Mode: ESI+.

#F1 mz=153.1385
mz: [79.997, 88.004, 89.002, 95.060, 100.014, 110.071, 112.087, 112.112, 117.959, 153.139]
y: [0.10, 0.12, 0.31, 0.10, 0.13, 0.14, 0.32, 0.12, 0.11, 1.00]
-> Ion formula C9H17N2+; adduct and structure open. This scan alone may not settle the call. Retention 6.9 min.

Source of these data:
Species: Mus sp.
Instrument: Q Exactive
Run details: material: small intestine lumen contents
Dataset: Mice GI lumen contents
